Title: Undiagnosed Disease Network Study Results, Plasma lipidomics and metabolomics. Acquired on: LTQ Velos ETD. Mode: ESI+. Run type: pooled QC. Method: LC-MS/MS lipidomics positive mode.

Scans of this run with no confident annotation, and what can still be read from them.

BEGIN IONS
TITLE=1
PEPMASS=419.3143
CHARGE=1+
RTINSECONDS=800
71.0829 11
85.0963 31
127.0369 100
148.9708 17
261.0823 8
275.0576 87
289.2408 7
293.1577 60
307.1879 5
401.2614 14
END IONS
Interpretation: The ion is C26H43O4+. A better scan would help confirm this. Some main peaks are unassigned, so the spectrum may be mixed.

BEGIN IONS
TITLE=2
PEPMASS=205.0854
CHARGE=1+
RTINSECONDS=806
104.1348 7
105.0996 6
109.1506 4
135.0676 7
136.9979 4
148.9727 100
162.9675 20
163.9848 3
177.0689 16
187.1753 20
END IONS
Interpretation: Ion formula probably C12H13O3+. A better scan would help confirm this. Some main peaks are unassigned, so the spectrum may be mixed.

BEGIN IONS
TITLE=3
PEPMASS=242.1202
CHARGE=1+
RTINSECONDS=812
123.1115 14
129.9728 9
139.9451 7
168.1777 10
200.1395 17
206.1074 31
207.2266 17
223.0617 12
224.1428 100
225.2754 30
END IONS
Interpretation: Ion formula probably C12H20NO2S+. A better scan would help confirm this. Some main peaks are unassigned, so the spectrum may be mixed.

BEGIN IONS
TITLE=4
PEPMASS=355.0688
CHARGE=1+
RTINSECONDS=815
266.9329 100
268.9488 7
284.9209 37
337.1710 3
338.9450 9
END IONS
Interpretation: Likely inorganic or metal-containing ion.

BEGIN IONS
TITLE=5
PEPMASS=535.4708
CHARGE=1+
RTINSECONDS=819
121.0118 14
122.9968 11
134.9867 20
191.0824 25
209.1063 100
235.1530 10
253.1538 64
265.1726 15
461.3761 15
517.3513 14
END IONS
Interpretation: The ion is C34H63O4+. A better scan would help confirm this. Some main peaks are unassigned, so the spectrum may be mixed.

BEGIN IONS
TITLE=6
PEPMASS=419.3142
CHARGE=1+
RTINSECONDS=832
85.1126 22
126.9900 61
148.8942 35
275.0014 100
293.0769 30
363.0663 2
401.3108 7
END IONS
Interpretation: The ion is C26H43O4+. A better scan would help confirm this. Some main peaks are unassigned, so the spectrum may be mixed.

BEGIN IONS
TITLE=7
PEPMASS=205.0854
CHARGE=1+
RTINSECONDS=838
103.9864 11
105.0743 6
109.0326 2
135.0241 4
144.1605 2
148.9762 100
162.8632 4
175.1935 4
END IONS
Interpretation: Ion formula probably C12H13O3+. A better scan would help confirm this. Some main peaks are unassigned, so the spectrum may be mixed.

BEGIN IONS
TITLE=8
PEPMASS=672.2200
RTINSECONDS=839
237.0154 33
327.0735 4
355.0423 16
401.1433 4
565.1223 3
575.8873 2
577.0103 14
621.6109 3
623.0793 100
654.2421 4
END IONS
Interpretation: Likely siloxane background ion. A better scan would help confirm this.

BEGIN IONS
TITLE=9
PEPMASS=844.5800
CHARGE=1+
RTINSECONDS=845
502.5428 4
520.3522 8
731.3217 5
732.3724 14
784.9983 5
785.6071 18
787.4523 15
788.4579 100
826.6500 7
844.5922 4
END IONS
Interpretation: Ion formula probably C49H83NO8P+. A better scan would help confirm this. Some main peaks are unassigned, so the spectrum may be mixed.

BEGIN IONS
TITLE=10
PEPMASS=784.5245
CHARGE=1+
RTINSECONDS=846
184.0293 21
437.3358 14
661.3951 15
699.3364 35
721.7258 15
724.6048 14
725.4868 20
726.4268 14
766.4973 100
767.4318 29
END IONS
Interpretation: Ion formula probably C48H70N3O6+. This ion alone may not settle the call.

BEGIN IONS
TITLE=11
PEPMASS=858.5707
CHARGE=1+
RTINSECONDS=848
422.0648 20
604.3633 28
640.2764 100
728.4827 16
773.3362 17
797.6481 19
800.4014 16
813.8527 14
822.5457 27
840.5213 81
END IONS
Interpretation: Ion formula probably C49H80NO11+. Some main peaks are unassigned, so the spectrum may be mixed.

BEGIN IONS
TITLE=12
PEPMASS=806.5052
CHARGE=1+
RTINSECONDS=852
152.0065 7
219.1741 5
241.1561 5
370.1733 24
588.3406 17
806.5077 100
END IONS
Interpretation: Fragments: 370.1733 C18H25N3NaO4+, 241.1561 C15H22NaO+, 219.1741 C15H23O+, 152.0065 C3H3N3NaO3+. [M+Na]+ of C48H69N3O6; a weak lead is CC(C)Cc1cc(Cn2c(=O)n(Cc3cc(CC(C)C)c(O)c(C(C)(C)C)c3)c(=O)n(Cc3cc(CC(C)C)c(O)c(C(C)(C)C)c3)c2=O)cc(C(C)(C)C)c1O or something close to it. Class: Benzene and substituted derivatives.
Candidates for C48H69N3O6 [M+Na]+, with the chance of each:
Irganox 3114, CC(C)(C)c1cc(Cn2c(=O)n(Cc3cc(C(C)(C)C)c(O)c(C(C)(C)C)c3)c(=O)n(Cc3cc(C(C)(C)C)c(O)c(C(C)(C)C)c3)c2=O)cc(C(C)(C)C)c1O, p=30%
CC(C)Cc1cc(Cn2c(=O)n(Cc3cc(CC(C)C)c(O)c(C(C)(C)C)c3)c(=O)n(Cc3cc(CC(C)C)c(O)c(C(C)(C)C)c3)c2=O)cc(C(C)(C)C)c1O, p=3%
other, p=67%

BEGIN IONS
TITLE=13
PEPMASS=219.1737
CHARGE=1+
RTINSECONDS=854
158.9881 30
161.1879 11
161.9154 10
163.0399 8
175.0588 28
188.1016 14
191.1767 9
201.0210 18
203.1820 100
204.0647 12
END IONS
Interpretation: The ion is C15H23O+. A better scan would help confirm this. Some main peaks are unassigned, so the spectrum may be mixed.

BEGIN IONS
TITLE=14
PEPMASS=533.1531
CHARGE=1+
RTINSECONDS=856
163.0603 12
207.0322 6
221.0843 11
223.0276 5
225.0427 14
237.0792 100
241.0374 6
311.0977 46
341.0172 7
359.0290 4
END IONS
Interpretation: Candidate ion formulas, none certain: C20H29N4O11S+ 0.27. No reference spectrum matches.

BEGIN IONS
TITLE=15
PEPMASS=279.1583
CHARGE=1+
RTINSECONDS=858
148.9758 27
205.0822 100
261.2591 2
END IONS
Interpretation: Ion formula probably C16H23O4+. Some main peaks are unassigned, so the spectrum may be mixed.
